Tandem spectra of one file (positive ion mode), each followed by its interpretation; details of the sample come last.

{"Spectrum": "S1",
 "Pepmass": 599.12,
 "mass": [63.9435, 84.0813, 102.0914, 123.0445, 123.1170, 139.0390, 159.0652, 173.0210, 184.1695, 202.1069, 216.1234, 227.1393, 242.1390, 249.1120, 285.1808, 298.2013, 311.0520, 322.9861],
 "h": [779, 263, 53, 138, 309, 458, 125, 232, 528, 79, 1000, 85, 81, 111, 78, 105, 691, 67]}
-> Small ions: 139.0390 C7H7O3+, 123.1170 C9H15+, 123.0445 C7H7O2+, 102.0914 C5H12NO+, 84.0813 C5H10N+. Observed at 95 s.

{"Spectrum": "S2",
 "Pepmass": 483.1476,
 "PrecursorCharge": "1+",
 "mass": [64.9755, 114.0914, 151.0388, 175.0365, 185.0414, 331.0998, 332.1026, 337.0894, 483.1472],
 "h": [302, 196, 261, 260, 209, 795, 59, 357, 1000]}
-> Small ions: 114.0914 C6H12NO+. Observed at 105 s.

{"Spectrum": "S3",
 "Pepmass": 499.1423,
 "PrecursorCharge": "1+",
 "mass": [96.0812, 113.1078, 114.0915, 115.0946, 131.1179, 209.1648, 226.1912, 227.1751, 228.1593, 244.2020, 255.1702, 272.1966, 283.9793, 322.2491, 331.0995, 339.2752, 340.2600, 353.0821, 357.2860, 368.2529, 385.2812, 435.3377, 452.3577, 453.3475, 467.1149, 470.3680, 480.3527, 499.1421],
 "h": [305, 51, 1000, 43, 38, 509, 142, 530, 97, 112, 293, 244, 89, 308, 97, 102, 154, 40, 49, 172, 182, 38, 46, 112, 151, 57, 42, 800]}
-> Small ions: 114.0915 C6H12NO+, 113.1078 C6H13N2+, 96.0812 C6H10N+. Observed at 101 s.

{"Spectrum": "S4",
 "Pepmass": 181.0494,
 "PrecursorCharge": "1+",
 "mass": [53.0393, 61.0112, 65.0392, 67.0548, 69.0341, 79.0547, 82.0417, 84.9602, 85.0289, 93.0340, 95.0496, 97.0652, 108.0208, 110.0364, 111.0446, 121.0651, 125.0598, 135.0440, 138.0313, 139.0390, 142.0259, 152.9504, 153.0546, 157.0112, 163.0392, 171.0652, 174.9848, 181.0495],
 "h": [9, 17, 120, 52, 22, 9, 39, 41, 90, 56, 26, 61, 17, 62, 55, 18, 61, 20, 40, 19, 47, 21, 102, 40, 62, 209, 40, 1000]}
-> Small ions: 153.0546 C8H9O3+, 139.0390 C7H7O3+, 125.0598 C7H9O2+, 121.0651 C8H9O+, 111.0446 C6H7O2+, 97.0652 C6H9O+, 95.0496 C6H7O+, 93.0340 C6H5O+, 85.0289 C4H5O2+, 69.0341 C4H5O+, 67.0548 C5H7+, 65.0392 C5H5+. Observed at 122 s.

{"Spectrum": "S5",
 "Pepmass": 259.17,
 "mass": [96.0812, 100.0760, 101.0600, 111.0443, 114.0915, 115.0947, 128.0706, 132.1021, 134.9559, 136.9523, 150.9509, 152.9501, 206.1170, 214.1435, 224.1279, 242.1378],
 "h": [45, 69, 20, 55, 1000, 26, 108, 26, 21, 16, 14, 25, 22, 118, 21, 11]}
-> Small ions: 111.0443 C6H7O2+. Observed at 77 s.

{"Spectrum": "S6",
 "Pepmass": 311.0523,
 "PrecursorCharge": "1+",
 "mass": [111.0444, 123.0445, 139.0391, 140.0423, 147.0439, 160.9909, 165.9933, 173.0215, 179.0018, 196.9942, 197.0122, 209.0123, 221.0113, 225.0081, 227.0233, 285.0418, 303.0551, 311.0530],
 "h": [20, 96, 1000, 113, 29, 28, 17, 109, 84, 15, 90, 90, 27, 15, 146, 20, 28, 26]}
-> Small ions: 139.0391 C7H7O3+, 123.0445 C7H7O2+. Observed at 92 s.

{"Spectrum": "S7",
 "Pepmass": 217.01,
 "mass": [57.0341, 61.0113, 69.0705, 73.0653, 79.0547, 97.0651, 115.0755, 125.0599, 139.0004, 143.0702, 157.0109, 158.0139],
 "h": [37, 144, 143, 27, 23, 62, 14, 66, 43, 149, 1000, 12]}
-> No annotation. Observed at 88 s.

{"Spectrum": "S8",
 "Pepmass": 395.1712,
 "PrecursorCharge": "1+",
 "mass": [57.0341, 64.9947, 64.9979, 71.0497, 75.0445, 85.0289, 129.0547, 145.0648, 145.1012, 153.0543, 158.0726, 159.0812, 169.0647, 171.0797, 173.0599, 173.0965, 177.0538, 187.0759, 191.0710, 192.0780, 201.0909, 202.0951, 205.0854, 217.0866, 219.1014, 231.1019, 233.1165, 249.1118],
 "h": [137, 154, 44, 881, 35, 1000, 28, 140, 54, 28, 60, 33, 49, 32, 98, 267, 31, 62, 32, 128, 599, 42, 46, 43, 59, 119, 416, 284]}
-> Small ions: 145.1012 C11H13+, 85.0289 C4H5O2+, 71.0497 C4H7O+, 57.0341 C3H5O+. Observed at 125 s.

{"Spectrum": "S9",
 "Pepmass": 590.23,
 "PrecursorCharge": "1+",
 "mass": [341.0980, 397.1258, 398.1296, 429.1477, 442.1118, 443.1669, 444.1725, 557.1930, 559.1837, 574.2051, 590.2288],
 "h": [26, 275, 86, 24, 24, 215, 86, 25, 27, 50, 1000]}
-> Likely formula C28H38O12 ([M+Na]+, ion C28H38NaO12+). The selected precursor is its M+1 isotope peak. (p = 0.88). Observed at 124 s.

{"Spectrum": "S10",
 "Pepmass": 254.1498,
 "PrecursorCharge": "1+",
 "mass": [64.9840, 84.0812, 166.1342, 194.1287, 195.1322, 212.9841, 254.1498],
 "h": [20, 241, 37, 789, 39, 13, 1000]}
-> Small ions: 84.0812 C5H10N+. Observed at 92 s.

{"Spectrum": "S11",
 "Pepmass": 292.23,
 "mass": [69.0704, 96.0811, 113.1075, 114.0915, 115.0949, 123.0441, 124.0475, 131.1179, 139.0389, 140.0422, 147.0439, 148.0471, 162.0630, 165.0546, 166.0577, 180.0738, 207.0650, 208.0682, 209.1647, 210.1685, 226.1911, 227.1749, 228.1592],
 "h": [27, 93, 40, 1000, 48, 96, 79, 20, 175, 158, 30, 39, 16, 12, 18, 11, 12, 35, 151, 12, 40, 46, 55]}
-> Unassigned. Observed at 98 s.

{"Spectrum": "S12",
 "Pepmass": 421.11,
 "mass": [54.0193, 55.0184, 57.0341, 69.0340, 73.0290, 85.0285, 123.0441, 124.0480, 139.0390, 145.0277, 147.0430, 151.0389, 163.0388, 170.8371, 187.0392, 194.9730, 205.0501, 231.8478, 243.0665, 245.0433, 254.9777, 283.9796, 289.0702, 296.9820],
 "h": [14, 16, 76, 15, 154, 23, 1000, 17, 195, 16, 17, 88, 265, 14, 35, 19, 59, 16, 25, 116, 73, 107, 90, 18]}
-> Small ions: 139.0390 C7H7O3+, 123.0441 C7H7O2+, 73.0290 C3H5O2+, 57.0341 C3H5O+. Observed at 76 s.

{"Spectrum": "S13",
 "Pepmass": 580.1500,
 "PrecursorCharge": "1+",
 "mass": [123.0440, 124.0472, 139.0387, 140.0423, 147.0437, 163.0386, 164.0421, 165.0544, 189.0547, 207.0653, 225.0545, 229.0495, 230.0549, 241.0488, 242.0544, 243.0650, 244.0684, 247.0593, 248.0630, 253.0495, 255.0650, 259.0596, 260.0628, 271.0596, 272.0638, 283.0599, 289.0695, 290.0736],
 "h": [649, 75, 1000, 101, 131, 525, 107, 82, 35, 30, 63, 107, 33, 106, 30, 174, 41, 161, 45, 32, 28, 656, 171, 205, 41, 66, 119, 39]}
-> Small ions: 123.0440 C7H7O2+. Observed at 93 s.

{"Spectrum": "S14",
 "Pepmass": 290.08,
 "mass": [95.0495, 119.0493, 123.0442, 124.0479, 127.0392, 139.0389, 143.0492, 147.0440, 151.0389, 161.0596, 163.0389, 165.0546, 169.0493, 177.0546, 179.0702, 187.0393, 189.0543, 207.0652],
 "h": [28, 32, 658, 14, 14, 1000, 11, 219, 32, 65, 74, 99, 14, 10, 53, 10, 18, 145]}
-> Small ions: 139.0389 C7H7O3+, 123.0442 C7H7O2+. Observed at 97 s.

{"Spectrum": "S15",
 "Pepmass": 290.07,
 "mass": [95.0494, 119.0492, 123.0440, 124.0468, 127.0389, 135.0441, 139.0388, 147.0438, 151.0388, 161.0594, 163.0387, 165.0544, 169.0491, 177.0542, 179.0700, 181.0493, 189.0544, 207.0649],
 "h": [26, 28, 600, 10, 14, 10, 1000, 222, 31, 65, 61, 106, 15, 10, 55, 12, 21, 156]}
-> Small ions: 123.0440 C7H7O2+. Observed at 93 s.

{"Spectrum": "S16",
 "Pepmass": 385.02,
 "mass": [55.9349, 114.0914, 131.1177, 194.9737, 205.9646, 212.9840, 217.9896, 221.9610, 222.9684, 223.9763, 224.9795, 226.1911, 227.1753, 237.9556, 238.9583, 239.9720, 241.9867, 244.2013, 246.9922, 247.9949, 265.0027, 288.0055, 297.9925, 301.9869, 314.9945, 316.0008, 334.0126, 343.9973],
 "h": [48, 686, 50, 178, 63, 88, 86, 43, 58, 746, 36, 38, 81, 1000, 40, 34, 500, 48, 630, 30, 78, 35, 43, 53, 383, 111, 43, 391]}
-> Probably not a sample metabolite as such: iron adduct ion, FeC18H17O4S+. (p = 0.61). Observed at 94 s.

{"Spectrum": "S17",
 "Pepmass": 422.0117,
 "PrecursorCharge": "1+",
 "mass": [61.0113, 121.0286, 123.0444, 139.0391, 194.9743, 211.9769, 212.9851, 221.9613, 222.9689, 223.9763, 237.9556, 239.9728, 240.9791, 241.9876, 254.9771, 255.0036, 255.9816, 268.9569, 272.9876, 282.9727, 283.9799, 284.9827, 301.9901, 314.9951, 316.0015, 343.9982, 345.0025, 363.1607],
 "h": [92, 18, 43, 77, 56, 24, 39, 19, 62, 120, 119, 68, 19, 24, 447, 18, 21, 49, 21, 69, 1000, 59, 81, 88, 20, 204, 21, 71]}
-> Likely inorganic or metal-containing ion. (p = 0.80). Observed at 96 s.

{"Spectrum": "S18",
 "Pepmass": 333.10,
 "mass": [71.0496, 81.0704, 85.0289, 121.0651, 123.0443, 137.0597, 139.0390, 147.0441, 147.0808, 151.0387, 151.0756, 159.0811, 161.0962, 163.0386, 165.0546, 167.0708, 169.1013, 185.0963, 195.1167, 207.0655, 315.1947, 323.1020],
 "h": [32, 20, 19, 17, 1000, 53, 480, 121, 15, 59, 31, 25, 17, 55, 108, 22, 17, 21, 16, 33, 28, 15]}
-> Small ions: 139.0390 C7H7O3+, 123.0443 C7H7O2+. Observed at 123 s.

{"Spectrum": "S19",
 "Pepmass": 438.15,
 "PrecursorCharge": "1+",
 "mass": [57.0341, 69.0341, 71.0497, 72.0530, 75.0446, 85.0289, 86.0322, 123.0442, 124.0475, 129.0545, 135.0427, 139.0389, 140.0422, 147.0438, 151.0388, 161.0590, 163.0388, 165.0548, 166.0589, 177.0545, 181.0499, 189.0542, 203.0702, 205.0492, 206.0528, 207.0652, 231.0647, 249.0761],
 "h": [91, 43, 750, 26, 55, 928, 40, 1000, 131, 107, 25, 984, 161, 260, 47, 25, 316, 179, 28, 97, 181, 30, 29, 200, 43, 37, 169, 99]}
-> Small ions: 139.0389 C7H7O3+, 129.0545 C6H9O3+, 123.0442 C7H7O2+, 85.0289 C4H5O2+, 75.0446 C3H7O2+, 71.0497 C4H7O+, 57.0341 C3H5O+. Observed at 86 s.

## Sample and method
Species: Euphorbiaceae
Instrument: Q-Exactive Plus
Preparation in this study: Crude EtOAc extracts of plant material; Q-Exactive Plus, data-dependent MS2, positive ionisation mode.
Setting: New Caledonia
Method: Q-Exactive Plus, ddMS2, positive mode
Material: plant crude extract
Extract: ethyl acetate
Data set: New Caledonian Euphorbiaceae part1
